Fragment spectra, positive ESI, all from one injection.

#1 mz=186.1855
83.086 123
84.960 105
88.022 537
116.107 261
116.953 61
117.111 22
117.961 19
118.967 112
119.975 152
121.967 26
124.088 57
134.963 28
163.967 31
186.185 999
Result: Likely formula C11H23NO ([M+H]+, ion C11H24NO+). RT = 4.9 min

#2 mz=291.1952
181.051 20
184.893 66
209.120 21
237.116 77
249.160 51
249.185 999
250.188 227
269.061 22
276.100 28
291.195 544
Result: Composition C18H27O3+; not identified further. A better scan would help confirm this. Estimated probability 0.93. RT = 5.1 min.
Fragment ions: 291.195 = C18H27O3+ (precursor); 249.185 = C16H25O2+ (loss of C2H2O)

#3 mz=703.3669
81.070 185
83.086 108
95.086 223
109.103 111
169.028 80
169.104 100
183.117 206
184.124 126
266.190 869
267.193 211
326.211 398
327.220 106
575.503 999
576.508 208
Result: Formula: undetermined. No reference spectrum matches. RT = 4.9 min

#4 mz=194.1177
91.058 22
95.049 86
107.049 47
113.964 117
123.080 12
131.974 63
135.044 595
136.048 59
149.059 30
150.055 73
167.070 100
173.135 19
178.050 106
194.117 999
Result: Likely formula C11H15NO2 ([M+H]+, ion C11H16NO2+). Estimated probability 0.72. RT = 5.0 min.
Fragment ions: 194.117 = C11H16NO2+ (precursor); 150.055 = C8H8NO2+ (loss of C3H8); 149.059 = C9H9O2+ (loss of C2H7N); 135.044 = C8H7O2+ (loss of C3H9N); 107.049 = C7H7O+ (loss of C4H9NO); 95.049 = C6H7O+ (loss of C5H9NO)

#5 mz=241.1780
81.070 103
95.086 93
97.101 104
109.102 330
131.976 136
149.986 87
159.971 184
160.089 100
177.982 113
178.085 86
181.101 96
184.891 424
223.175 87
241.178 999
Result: Best ion formula, uncertain: C12H26NaO3+. RT = 5.0 min

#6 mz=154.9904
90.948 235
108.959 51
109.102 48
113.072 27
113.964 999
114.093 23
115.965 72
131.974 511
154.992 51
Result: Reads as inorganic or metal-containing ion. Estimated probability 0.80. RT = 4.9 min

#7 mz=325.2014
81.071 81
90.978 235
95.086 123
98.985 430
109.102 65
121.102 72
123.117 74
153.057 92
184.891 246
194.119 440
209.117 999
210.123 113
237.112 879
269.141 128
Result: Likely formula C18H28O5 ([M+H]+, ion C18H29O5+). A better scan would help confirm this. Estimated probability 0.78. RT = 5.1 min.
Fragment ions: 237.112 = C13H17O4+ (loss of C5H12O); 209.117 = C12H17O3+ (loss of C6H12O2); 123.117 = C9H15+; 121.102 = C9H13+; 109.102 = C8H13+; 95.086 = C7H11+; 81.071 = C6H9+

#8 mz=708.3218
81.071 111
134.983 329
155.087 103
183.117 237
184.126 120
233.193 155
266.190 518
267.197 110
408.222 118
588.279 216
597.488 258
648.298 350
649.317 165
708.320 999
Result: Neutral losses: C2H4O2 to 648.298. Formula: undetermined. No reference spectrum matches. RT = 4.9 min

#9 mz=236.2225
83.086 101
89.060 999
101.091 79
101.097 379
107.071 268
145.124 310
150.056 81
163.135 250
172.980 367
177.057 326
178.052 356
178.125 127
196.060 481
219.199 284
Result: [M+NH4]+ of C12H26O3; best candidate, uncertain: 1-[2-(2-butoxyethoxy)ethoxy]butane, CCCCOCCOCCOCCCC. RT = 5.0 min

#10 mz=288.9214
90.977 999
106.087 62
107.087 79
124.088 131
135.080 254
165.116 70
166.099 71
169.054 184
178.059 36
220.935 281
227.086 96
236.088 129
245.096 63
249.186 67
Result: Reads as inorganic or metal-containing ion. Estimated probability 0.80. RT = 4.8 min

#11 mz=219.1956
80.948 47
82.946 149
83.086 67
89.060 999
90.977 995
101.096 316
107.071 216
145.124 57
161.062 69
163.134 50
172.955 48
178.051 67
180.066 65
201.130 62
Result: Composition C12H27O3+; not identified further. A better scan would help confirm this. RT = 5.0 min

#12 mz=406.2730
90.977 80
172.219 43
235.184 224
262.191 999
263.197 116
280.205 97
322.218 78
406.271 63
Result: Best ion formula, uncertain: C22H36N3O4+. A better scan would help confirm this. Estimated probability 0.71. RT = 4.9 min.
Fragment ions: 406.271 = C22H36N3O4+ (precursor); 280.205 = C20H26N+ (loss of C2H10N2O4); 262.191 = C15H24N3O+ (loss of C7H12O3)

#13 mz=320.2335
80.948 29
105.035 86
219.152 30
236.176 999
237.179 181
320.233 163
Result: Tentative formulas, best first: C18H30N3O2+ 0.13. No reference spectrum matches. RT = 4.7 min

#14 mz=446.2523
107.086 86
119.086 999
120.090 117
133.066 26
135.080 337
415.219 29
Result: Likely formula C25H32O6 ([M+NH4]+, ion C25H36NO6+). Estimated probability 0.89. RT = 4.9 min.
Fragment ions: 135.080 = C9H11O+; 119.086 = C9H11+; 107.086 = C8H11+
Ranked candidates for C25H32O6 [M+NH4]+: 0.13 Cc1ccc(C2OC(C(O)CO)C3OC(c4ccc(C)c(C)c4)OC(C)C3O2)cc1C; 0.09 Cc1ccc(C2OC3COC(c4ccc(C(C)C)cc4)OC3C(C(O)CO)O2)cc1C; 0.05 Cc1ccc(C2OCC3OC(c4ccc(C(C)C)cc4)OC(C(O)CO)C3O2)cc1C; 0.73 other

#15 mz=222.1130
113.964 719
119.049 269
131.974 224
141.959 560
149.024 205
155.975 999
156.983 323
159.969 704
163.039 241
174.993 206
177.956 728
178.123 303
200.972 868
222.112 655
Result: Best ion formula, uncertain: C12H16NO3+. The call may need more than this one scan. Much of the strong signal is not assigned to this ion. RT = 5.0 min

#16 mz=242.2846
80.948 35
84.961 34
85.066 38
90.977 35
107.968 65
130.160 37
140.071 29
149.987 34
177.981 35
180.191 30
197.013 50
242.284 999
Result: Best ion formula, uncertain: C16H36N+. RT = 4.7 min

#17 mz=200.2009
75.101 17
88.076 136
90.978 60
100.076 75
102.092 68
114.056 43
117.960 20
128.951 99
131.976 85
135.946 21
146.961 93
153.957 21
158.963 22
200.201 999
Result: Likely formula C12H25NO ([M+H]+, ion C12H26NO+). RT = 5.1 min

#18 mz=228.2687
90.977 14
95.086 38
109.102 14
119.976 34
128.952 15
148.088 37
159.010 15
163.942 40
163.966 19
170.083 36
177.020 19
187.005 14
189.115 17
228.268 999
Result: Best ion formula, uncertain: C15H34N+. A better scan would help confirm this. RT = 4.8 min

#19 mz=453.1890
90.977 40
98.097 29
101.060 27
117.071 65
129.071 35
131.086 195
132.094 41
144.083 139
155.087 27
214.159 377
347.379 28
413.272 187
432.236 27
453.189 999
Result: Composition C24H30NaO7+; not identified further. Another ion of the same compound would help confirm this. RT = 4.7 min

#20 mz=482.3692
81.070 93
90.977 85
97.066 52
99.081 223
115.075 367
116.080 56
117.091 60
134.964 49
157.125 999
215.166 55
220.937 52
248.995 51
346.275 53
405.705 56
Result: Composition C24H52NO8+; not identified further. A better scan would help confirm this. Much of the strong signal is not assigned to this ion. RT = 4.8 min

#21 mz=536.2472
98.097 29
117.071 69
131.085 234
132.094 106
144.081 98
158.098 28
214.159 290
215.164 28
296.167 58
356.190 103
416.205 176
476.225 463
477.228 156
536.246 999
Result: Neutral losses: C2H4O2 to 476.225. Formula: undetermined. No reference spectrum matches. RT = 4.7 min

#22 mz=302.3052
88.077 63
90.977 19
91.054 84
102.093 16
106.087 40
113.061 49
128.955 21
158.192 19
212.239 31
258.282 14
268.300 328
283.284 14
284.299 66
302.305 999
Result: Composition C18H40NO2+; not identified further. A better scan would help confirm this. RT = 5.0 min

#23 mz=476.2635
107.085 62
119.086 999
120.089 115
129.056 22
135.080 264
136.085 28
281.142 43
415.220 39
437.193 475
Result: Formula: undetermined. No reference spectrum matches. RT = 4.8 min

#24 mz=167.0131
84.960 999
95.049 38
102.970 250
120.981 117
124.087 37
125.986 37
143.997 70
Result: Reads as inorganic or metal-containing ion. Estimated probability 0.80. RT = 4.9 min

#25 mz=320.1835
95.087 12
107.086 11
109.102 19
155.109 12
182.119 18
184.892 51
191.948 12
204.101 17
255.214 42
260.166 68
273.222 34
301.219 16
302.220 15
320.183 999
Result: Best ion formula, uncertain: C16H27NNaO4+. RT = 5.0 min

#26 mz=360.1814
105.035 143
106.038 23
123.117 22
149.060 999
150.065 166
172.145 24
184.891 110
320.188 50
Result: Best ion formula, uncertain: C20H26NO5+. Estimated probability 0.53. RT = 5.0 min.
Fragment ions: 149.060 = C9H9O2+

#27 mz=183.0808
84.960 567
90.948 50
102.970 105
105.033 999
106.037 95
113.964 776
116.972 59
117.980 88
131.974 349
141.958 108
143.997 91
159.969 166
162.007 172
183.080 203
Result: [M+H]+ of C13H10O: Benzophenone, O=C(c1ccccc1)c1ccccc1. Much of the strong signal is not assigned to this ion. RT = 4.7 min

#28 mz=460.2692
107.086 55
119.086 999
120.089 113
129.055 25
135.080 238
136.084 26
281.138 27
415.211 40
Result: Best ion formula, uncertain: C26H38NO6+. A better scan would help confirm this. Estimated probability 0.74. RT = 4.8 min.
Fragment ions: 415.211 = C24H31O6+ (loss of C2H7N); 135.080 = C9H11O+; 119.086 = C9H11+; 107.086 = C8H11+

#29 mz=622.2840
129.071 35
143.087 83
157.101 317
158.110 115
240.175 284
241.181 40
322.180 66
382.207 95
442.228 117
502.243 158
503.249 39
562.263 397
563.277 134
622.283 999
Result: Neutral losses: C2H4O2 to 562.263. Formula: undetermined. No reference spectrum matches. RT = 4.9 min

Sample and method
Organism or sample type: Zea mays with Bacillus subtilis
Acquired on: Q-Exactive
Preparation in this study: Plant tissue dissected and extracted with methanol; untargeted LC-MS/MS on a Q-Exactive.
Material: corn plant tissue
Extract: methanol
Treatment: Bacillus subtilis inoculation
Data set: Corn-Bacillus Interaction V
Repository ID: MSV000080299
